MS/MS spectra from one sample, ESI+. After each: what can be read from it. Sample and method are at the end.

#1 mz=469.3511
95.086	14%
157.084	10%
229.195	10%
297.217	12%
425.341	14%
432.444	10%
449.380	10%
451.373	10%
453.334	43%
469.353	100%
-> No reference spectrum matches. No formula scored well. Low-mass fragments fit 95.086 C7H11+. RT = 465 s

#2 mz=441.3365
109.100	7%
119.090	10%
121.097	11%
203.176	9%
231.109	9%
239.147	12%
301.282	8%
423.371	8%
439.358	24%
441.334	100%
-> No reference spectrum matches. No formula scored well. RT = 504 s

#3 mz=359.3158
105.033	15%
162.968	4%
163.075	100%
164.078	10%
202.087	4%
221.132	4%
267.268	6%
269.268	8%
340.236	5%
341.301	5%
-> Best ion formula, uncertain: C21H43O4+. RT = 477 s

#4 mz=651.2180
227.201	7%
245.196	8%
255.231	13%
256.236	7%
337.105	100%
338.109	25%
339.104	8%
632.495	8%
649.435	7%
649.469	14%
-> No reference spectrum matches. No formula scored well. RT = 549 s

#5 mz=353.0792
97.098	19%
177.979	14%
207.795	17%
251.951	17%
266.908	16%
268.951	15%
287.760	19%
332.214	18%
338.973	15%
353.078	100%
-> Best ion formula, uncertain: C18H18KO5+. Another ion of the same compound would help confirm this. Much of the strong signal is not assigned to this ion. RT = 599 s

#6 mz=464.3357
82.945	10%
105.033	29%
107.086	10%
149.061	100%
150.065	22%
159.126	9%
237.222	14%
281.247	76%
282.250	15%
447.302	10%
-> Best ion formula, uncertain: C27H46NO5+. This scan alone may not settle the call. (p = 0.76). RT = 508 s.
Assigned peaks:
- m/z 105.033 C7H5O+
- m/z 107.086 C8H11+
- m/z 149.061 C9H9O2+
- m/z 237.222 C16H29O+
- m/z 281.247 C18H33O2+

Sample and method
Species: Homo sapiens
Acquired on: maXis
Preparation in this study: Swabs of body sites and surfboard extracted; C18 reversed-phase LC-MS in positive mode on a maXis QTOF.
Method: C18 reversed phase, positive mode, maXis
Material: skin swab: Nose
Title: Surferbiome Ireland
